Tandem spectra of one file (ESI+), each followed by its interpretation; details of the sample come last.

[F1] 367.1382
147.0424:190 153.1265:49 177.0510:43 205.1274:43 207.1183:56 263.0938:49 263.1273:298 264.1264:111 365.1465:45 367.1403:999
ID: Unknown. It comes off at 110 s.

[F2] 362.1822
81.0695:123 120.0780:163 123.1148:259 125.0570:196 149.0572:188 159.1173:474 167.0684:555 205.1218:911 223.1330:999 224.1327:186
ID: C16H28NO8+; most likely C16H24O8 as [M+NH4]+. No structure assigned. A better scan would help confirm this. Estimated probability 0.81. It comes off at 110 s.

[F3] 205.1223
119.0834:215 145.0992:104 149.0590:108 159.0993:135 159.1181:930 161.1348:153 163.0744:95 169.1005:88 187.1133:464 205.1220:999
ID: Precursor loses C3H6 to 163.0744, C4H8 to 149.0590. Main product ions: 163.0744 C10H11O2+, 149.0590 C9H9O2+, 145.0992 C11H13+. C13H17O2+; most likely C13H16O2 as [M+H]+. No structure assigned. It comes off at 111 s.

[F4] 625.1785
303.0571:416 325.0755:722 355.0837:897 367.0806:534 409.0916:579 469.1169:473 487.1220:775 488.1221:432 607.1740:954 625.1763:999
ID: Main product ions: 487.1220 C24H23O11+, 469.1169 C17H25O15+, 367.0806 C20H15O7+, 355.0837 C12H19O12+, 325.0755 C11H17O11+, 303.0571 C8H15O12+. Best ion formula, uncertain: C28H33O16+. Estimated probability 0.83. It comes off at 112 s.

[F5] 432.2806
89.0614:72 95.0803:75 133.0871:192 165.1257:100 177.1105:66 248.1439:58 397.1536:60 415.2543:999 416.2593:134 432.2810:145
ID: Precursor loses NH3 to 415.2543. [M+NH4]+ of C18H38O10, probably Nonaethylene glycol, OCCOCCOCCOCCOCCOCCOCCOCCOCCO. A better scan would help confirm this. Estimated probability 0.81. It comes off at 116 s.
Chance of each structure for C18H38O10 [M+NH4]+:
  Nonaethylene glycol, OCCOCCOCCOCCOCCOCCOCCOCCOCCO 0.81
  not listed 0.19

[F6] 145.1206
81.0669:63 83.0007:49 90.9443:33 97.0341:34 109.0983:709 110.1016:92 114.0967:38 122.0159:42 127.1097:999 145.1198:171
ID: Precursor loses H2O to 127.1097, 2 H2O to 109.0983. It comes off at 117 s.

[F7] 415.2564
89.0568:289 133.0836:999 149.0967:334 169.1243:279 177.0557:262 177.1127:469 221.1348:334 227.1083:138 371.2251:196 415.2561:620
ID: Main product ions: 177.1127 C8H17O4+, 177.0557 C10H9O3+, 149.0967 C10H13O+. Best ion formula, uncertain: C18H39O10+. Some main peaks are unassigned, so the spectrum may be mixed. It comes off at 117 s.

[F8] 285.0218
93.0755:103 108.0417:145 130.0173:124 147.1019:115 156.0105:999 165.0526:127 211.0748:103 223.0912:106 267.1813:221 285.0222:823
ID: [M+H]+ of C10H9ClN4O2S; best candidate, uncertain: Sulfaclozine, Nc1ccc(S(=O)(=O)Nc2cncc(Cl)n2)cc1. Estimated probability 0.58. It comes off at 119 s.
Chance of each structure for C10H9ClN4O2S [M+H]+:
  Sulfaclozine, Nc1ccc(S(=O)(=O)Nc2cncc(Cl)n2)cc1 0.58
  Sulfachloropyridazine, Nc1ccc(S(=O)(=O)Nc2ccc(Cl)nn2)cc1 0.33
  not listed 0.09

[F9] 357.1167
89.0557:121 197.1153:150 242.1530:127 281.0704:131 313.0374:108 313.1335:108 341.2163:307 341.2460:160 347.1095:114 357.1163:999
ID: The ion is C14H22NaO9+. This ion alone may not settle the call. It comes off at 119 s.

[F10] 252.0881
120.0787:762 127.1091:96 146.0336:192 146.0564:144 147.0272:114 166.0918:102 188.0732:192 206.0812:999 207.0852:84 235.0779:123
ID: Precursor loses CH2O2 to 206.0812, CH2O2 + H2O to 188.0732. Fragment formulas: 206.0812 C11H12NO3+, 147.0272 C5H7O5+. Best ion formula, uncertain: C12H14NO5+. It comes off at 119 s.

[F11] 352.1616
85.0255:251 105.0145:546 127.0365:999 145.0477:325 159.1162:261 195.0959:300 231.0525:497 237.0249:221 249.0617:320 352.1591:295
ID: The ion is C14H26NO9+. A better scan would help confirm this. Some main peaks are unassigned, so the spectrum may be mixed. It comes off at 122 s.

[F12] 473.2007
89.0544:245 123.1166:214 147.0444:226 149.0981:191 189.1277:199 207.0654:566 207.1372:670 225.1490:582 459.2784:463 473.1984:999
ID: Precursor loses C12H20O10 to 149.0981. Fragment formulas: 225.1490 C13H21O3+, 207.1372 C13H19O2+. Best ion formula, uncertain: C22H33O11+. It comes off at 125 s.

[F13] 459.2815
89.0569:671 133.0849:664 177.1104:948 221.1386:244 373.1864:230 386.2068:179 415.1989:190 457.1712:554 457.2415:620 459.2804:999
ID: Peaks explained: 221.1386 C10H21O5+, 177.1104 C8H17O4+, 133.0849 C6H13O3+. [M+H]+ of C20H42O11, probably decaethylene glycol, OCCOCCOCCOCCOCCOCCOCCOCCOCCOCCO. It comes off at 128 s.

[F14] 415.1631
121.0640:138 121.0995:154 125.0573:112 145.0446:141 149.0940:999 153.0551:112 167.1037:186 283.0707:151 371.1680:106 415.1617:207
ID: Not annotated. It comes off at 129 s.

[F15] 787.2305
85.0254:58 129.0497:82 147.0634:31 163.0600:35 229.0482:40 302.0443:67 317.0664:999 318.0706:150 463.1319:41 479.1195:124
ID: Fragments: 463.1319 C15H27O16+, 317.0664 C16H13O7+. C34H43O21+; most likely C34H42O21 as [M+H]+. No structure assigned. Class: Flavonoids. Estimated probability 0.99. It comes off at 129 s.
Chance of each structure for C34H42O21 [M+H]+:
  COc1cc(-c2oc3cc(O)cc(O)c3c(=O)c2OC2OC(COC3OC(C)C(O)C(O)C3O)C(O)C(O)C2OC2OC(CO)C(O)C(O)C2O)ccc1O 0.08
  COc1cc(-c2oc3cc(O)cc(O)c3c(=O)c2OC2OC(COC3OC(C)C(O)C(OC4OC(CO)C(O)C(O)C4O)C3O)C(O)C(O)C2O)ccc1O 0.05
  not listed 0.87

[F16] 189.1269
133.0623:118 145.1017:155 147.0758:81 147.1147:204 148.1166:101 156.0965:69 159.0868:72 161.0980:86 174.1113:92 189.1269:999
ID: Precursor loses C2H2O to 147.1147. Assigned ions: 147.1147 C11H15+, 145.1017 C11H13+. Best ion formula, uncertain: C13H17O+. It comes off at 130 s.

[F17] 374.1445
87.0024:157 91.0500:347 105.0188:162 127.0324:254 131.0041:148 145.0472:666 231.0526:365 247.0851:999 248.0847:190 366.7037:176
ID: The ion is C16H24NO9+. A better scan would help confirm this. Some main peaks are unassigned, so the spectrum may be mixed. It comes off at 131 s.

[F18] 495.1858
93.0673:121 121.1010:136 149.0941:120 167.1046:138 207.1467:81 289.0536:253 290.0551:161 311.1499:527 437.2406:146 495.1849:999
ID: Main product ions: 311.1499 C16H23O6+, 289.0536 C11H13O9+, 167.1046 C10H15O2+. Best ion formula, uncertain: C24H31O11+. Estimated probability 0.59. It comes off at 131 s.

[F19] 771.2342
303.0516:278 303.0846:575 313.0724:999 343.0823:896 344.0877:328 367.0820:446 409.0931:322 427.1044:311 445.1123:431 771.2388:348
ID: Assigned ions: 367.0820 C20H15O7+, 343.0823 C18H15O7+, 303.0846 C16H15O6+. [M+H]+ of C34H42O20; a weak lead is 7-O-[alpha-rhamnosyl-(1->2)-glucosyl]isoscoparin, COc1cc(-c2cc(=O)c3c(O)c(C4OC(CO)C(O)C(O)C4O)c(OC4OC(CO)C(O)C(O)C4OC4OC(C)C(O)C(O)C4O)cc3o2)ccc1O or something close to it. Class: Flavonoids. Estimated probability 0.52. It comes off at 132 s.

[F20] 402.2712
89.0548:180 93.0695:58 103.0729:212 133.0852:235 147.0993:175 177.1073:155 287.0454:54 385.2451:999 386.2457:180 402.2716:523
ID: Precursor loses NH3 to 385.2451. [M+NH4]+ of C17H36O9; best candidate, uncertain: COCCOCCOCCOCCOCCOCCOCCOCCO. A better scan would help confirm this. Estimated probability 0.62. It comes off at 133 s.
Chance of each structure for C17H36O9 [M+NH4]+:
  COCCOCCOCCOCCOCCOCCOCCOCCO 0.62
  not listed 0.38

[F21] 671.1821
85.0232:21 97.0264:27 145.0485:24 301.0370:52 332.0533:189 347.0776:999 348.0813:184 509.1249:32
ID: Precursor loses C12H20O10 to 347.0776. C29H35O18+; most likely C29H34O18 as [M+H]+. No structure assigned. Class: Flavonoids. Estimated probability 0.98. It comes off at 134 s.
Chance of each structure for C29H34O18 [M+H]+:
  COc1cc(-c2oc3cc(O)c(OC)c(O)c3c(=O)c2OC2OC(COC3OC(CO)C(O)C(O)C3O)C(O)C(O)C2O)ccc1O 0.08
  Limocitrin 3-O-sophoroside, COc1cc(-c2oc3c(OC)c(O)cc(O)c3c(=O)c2OC2OC(CO)C(O)C(O)C2OC2OC(CO)C(O)C(O)C2O)ccc1O 0.03
  COc1cc(-c2oc3c(OC)c(O)cc(O)c3c(=O)c2OC2OC(COC3OC(CO)C(O)C(O)C3O)C(O)C(O)C2O)ccc1O (in silico) 0.03
  not listed 0.86

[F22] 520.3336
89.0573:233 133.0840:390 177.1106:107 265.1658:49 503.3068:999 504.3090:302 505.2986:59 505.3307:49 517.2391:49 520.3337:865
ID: Precursor loses NH3 to 503.3068. [M+NH4]+ of C22H46O12; best candidate, uncertain: undecaethylene glycol, OCCOCCOCCOCCOCCOCCOCCOCCOCCOCCOCCO. A better scan would help confirm this. Estimated probability 0.56. It comes off at 136 s.
Chance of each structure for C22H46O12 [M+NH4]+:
  undecaethylene glycol, OCCOCCOCCOCCOCCOCCOCCOCCOCCOCCOCCO 0.56
  not listed 0.44

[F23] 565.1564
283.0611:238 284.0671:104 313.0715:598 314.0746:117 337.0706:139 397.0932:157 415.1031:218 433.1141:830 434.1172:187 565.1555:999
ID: Precursor loses C5H8O4 to 433.1141. Peaks explained: 433.1141 C21H21O10+, 313.0715 C17H13O6+. [M+H]+ of C26H28O14; a weak lead is O=c1cc(-c2ccc(O)cc2)oc2c(C3OC(CO)C(O)C(O)C3OC3OC(CO)C(O)C3O)c(O)cc(O)c12 or something close to it. Estimated probability 0.52. It comes off at 137 s.
Chance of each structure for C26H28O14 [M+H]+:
  Isovitexin 2''-O-arabinoside, O=c1cc(-c2ccc(O)cc2)oc2cc(O)c(C3OC(CO)C(O)C(O)C3OC3OCC(O)C(O)C3O)c(O)c12 0.10
  O=c1cc(-c2ccc(O)cc2)oc2c(C3OC(CO)C(O)C(O)C3OC3OCC(O)C(O)C3O)c(O)cc(O)c12 0.06
  O=c1cc(-c2ccc(O)cc2)oc2c(C3OC(CO)C(O)C(O)C3OC3OC(CO)C(O)C3O)c(O)cc(O)c12 0.04
  not listed 0.80

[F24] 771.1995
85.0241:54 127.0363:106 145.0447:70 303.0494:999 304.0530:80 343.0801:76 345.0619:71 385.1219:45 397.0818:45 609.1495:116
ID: Precursor loses C6H10O5 to 609.1495. Peaks explained: 385.1219 C28H17O2+, 343.0801 C18H15O7+, 303.0494 C15H11O7+. C33H39O21+; most likely C33H38O21 as [M+H]+. No structure assigned. Estimated probability 0.80. It comes off at 137 s.

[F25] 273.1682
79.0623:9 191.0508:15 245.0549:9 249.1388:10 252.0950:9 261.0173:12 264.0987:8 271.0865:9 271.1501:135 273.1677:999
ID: Best ion formula, uncertain: C12H26NaO5+. This ion alone may not settle the call. It comes off at 139 s.

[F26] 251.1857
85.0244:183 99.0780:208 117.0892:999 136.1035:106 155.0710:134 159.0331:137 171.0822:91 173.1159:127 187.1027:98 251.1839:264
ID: C12H27O5+; most likely C12H26O5 as [M+H]+. No structure assigned. A better scan would help confirm this. Estimated probability 0.71. It comes off at 140 s.
Chance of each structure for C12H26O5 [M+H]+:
  Tetrapropylene glycol, CC(O)COC(C)COC(C)COC(C)CO 0.13
  CC(O)COC(C)COCC(C)OCC(C)O 0.03
  not listed 0.84

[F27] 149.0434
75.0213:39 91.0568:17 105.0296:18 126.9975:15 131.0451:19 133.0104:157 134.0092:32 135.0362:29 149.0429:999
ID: Best ion formula, uncertain: C5H9O5+. A better scan would help confirm this. It comes off at 144 s.

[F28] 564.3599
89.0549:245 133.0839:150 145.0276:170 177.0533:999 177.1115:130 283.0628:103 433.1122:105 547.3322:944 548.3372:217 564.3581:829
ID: Precursor loses NH3 to 547.3322. Assigned ions: 547.3322 C24H51O13+, 177.0533 C10H9O3+, 145.0276 C9H5O2+, 133.0839 C6H13O3+. [M+NH4]+ of C24H50O13; best candidate, uncertain: dodecaethylene glycol, OCCOCCOCCOCCOCCOCCOCCOCCOCCOCCOCCOCCO. Estimated probability 0.69. It comes off at 146 s.
Chance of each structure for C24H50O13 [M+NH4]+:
  dodecaethylene glycol, OCCOCCOCCOCCOCCOCCOCCOCCOCCOCCOCCOCCO 0.69
  not listed 0.31

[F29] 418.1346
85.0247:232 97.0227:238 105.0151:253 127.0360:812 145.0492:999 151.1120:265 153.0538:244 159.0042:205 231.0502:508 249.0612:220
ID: Assigned ions: 231.0502 C9H11O7+, 153.0538 C8H9O3+, 151.1120 C10H15O+, 145.0492 C6H9O4+. C17H24NO11+; most likely C17H20O11 as [M+NH4]+. No structure assigned. Estimated probability 0.76. It comes off at 146 s.

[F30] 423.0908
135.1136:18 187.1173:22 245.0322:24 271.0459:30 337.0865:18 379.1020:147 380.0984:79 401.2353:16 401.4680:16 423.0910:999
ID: Precursor loses CO2 to 379.1020. C17H20NaO11+; most likely C17H20O11 as [M+Na]+. No structure assigned. A better scan would help confirm this. Estimated probability 0.77. It comes off at 147 s.

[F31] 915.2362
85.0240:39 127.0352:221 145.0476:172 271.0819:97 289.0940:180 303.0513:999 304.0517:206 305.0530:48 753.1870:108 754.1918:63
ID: Precursor loses C6H10O5 to 753.1870. Fragments: 303.0513 C15H11O7+, 271.0819 C12H15O7+, 145.0476 C6H9O4+. C39H47O25+; most likely C39H46O25 as [M+H]+. No structure assigned. Estimated probability 0.87. It comes off at 147 s.

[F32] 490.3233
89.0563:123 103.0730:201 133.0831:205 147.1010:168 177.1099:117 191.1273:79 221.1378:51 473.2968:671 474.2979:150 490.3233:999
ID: Precursor loses NH3 to 473.2968. [M+NH4]+ of C21H44O11; best candidate, uncertain: COCCOCCOCCOCCOCCOCCOCCOCCOCCOCCO. A better scan would help confirm this. Estimated probability 0.66. It comes off at 152 s.
Chance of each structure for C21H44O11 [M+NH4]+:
  COCCOCCOCCOCCOCCOCCOCCOCCOCCOCCO 0.66
  not listed 0.34

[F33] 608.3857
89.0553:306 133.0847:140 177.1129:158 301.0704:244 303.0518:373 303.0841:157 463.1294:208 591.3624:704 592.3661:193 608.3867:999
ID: Best ion formula, uncertain: C26H58NO14+. A better scan would help confirm this. It comes off at 152 s.

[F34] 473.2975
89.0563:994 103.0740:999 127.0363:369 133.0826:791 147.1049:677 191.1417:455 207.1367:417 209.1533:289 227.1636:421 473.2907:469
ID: Best ion formula, uncertain: C21H45O11+. A better scan would help confirm this. Some main peaks are unassigned, so the spectrum may be mixed. It comes off at 153 s.

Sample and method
Organism: Citrus sinensis
Mass spectrometer: maXis 4G
Sample metadata: material: leaf; extract: ethanol (100%)
Project: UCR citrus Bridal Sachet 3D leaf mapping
